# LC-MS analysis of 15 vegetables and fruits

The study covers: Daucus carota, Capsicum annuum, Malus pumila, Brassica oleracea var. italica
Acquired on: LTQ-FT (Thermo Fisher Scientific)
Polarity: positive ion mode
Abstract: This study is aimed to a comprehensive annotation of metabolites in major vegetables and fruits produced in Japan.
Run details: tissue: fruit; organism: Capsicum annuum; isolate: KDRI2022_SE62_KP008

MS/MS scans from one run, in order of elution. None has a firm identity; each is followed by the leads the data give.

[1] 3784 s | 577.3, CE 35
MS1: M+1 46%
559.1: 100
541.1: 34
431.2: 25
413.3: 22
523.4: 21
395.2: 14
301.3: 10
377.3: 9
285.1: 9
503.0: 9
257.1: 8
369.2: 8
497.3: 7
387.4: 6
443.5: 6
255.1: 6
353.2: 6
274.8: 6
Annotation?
Ion formula probably C32H49O9+. This spectrum alone may not be enough to confirm it.

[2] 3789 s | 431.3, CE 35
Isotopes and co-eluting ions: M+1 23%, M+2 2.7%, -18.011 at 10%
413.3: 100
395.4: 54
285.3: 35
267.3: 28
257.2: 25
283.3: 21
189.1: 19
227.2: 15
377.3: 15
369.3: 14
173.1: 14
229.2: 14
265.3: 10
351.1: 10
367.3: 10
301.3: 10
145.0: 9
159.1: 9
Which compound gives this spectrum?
Ion formula probably C24H40NaO5+. This spectrum alone may not be enough to confirm it.

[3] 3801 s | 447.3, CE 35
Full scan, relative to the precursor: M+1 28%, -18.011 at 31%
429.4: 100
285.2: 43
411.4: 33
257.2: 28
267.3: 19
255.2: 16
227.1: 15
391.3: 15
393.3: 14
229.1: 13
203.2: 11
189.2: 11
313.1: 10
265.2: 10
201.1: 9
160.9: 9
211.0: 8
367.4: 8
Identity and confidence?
Ion formula probably C26H39O6+. This spectrum alone may not be enough to confirm it.

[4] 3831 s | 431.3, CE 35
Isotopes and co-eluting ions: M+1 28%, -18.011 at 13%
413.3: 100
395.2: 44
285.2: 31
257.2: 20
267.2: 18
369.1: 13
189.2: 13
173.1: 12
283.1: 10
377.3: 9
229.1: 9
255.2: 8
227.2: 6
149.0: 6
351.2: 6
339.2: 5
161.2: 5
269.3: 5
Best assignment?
Ion formula probably C24H40NaO5+. This spectrum alone may not be enough to confirm it.

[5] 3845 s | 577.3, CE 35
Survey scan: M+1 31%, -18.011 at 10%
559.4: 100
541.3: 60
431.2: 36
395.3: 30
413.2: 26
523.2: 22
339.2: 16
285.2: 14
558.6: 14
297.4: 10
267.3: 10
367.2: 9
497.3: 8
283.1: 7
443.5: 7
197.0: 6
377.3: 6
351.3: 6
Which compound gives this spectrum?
Ion formula probably C32H49O9+. This spectrum alone may not be enough to confirm it.

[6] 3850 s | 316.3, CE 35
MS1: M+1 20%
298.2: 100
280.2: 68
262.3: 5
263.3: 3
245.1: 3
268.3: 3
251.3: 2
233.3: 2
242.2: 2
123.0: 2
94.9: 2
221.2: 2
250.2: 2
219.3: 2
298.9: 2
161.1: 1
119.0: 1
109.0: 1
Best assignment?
Ion formula probably C18H38NO3+. This spectrum alone may not be enough to confirm it.

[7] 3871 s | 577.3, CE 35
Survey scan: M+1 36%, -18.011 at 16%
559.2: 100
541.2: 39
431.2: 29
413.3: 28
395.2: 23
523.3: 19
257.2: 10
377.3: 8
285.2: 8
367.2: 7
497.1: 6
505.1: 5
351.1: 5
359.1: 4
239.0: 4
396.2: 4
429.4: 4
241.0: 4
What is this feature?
Ion formula probably C32H49O9+. This spectrum alone may not be enough to confirm it.

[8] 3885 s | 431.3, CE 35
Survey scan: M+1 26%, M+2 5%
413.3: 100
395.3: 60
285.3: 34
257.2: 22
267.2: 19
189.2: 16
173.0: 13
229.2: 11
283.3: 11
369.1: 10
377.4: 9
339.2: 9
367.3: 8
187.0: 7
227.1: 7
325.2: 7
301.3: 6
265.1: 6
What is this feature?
Ion formula probably C24H40NaO5+. This spectrum alone may not be enough to confirm it.

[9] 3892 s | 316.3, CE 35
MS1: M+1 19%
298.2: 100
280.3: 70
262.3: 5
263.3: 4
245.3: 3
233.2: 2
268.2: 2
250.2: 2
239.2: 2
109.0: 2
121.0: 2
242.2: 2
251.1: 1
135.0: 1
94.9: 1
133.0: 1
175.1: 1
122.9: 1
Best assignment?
Ion formula probably C18H38NO3+. This spectrum alone may not be enough to confirm it.

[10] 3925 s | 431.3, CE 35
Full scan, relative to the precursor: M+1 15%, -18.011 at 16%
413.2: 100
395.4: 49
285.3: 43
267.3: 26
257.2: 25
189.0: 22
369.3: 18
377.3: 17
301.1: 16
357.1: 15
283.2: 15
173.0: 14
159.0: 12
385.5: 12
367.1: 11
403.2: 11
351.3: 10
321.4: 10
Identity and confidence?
Ion formula probably C24H40NaO5+. This spectrum alone may not be enough to confirm it.

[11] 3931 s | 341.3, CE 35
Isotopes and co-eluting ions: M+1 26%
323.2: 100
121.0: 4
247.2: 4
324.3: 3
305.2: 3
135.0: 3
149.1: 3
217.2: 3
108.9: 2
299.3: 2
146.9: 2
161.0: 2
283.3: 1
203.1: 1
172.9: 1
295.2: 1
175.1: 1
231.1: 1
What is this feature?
Ion formula probably C23H33O2+. This spectrum alone may not be enough to confirm it.

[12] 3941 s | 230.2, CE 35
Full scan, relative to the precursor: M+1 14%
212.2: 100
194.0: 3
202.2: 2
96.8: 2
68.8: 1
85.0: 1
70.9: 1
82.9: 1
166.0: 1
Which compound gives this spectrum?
Ion formula probably C14H32NO+. This spectrum alone may not be enough to confirm it.

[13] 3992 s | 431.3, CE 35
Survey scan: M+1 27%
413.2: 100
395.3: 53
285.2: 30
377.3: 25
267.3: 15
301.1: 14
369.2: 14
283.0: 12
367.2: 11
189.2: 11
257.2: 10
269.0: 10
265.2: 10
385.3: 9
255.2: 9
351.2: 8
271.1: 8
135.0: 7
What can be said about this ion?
Ion formula probably C24H40NaO5+. This spectrum alone may not be enough to confirm it.

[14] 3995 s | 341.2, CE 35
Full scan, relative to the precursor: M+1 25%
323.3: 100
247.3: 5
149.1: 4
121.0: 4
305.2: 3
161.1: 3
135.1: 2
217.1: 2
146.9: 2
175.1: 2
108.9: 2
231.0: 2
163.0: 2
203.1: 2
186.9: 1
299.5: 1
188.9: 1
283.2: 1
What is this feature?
Ion formula probably C23H33O2+. This spectrum alone may not be enough to confirm it.

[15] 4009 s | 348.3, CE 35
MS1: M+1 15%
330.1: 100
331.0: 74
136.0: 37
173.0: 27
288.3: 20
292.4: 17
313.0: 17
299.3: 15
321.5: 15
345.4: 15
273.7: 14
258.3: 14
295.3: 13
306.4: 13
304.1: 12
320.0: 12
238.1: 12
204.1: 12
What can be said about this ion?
Ion formula probably C18H38NO5+. This spectrum alone may not be enough to confirm it.

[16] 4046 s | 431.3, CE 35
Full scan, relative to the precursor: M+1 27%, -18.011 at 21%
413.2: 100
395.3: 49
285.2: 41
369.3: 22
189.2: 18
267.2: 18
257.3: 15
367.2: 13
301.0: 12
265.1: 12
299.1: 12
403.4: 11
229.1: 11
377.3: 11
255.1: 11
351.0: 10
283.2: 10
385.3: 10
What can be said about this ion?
Ion formula probably C24H40NaO5+. This spectrum alone may not be enough to confirm it.

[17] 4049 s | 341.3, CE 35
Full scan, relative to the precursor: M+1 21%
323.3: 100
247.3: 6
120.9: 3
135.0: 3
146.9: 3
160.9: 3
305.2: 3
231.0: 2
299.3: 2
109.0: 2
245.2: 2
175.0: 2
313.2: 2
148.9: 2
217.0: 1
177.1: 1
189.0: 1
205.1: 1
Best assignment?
Ion formula probably C23H33O2+. This spectrum alone may not be enough to confirm it.

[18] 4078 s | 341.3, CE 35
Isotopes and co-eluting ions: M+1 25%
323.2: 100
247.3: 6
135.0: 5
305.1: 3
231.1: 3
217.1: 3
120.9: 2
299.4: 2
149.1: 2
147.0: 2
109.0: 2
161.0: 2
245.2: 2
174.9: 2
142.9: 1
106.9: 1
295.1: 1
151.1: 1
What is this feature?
Ion formula probably C23H33O2+. This spectrum alone may not be enough to confirm it.

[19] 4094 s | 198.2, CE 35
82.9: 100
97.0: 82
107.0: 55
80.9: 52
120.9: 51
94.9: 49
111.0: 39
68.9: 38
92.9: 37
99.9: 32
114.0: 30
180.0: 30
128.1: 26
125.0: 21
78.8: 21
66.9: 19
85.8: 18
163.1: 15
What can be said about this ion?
Ion formula probably C12H24NO+. This spectrum alone may not be enough to confirm it.

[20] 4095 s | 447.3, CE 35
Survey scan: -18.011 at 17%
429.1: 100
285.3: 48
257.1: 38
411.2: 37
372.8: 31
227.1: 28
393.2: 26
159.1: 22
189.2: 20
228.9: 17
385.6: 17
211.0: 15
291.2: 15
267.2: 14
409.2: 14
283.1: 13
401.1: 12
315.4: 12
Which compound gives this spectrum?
Ion formula probably C26H39O6+. This spectrum alone may not be enough to confirm it.

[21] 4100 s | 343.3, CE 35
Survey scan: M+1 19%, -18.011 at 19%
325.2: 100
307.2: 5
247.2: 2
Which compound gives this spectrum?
Ion formula probably C20H39O2S+. This spectrum alone may not be enough to confirm it.

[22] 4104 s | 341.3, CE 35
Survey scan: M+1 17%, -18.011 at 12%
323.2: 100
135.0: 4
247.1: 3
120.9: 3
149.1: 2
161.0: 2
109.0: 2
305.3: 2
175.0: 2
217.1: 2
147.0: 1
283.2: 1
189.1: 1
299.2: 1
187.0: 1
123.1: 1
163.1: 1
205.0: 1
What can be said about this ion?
Ion formula probably C23H33O2+. This spectrum alone may not be enough to confirm it.

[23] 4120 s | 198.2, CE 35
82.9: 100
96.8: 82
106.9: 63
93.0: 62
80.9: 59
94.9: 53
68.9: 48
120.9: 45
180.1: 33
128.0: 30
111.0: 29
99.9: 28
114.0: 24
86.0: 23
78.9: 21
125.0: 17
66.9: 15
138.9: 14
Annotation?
Ion formula probably C12H24NO+. This spectrum alone may not be enough to confirm it.

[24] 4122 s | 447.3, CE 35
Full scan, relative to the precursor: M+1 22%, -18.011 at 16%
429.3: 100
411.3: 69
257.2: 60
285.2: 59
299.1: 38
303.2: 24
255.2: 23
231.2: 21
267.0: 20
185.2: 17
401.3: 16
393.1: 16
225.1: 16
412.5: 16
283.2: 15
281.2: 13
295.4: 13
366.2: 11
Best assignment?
Ion formula probably C26H39O6+. This spectrum alone may not be enough to confirm it.

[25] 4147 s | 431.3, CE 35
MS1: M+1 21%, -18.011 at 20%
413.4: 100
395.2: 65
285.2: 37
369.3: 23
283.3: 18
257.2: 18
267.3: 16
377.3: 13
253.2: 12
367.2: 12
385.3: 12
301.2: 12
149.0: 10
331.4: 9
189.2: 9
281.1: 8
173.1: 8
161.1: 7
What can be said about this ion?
Ion formula probably C24H40NaO5+. This spectrum alone may not be enough to confirm it.
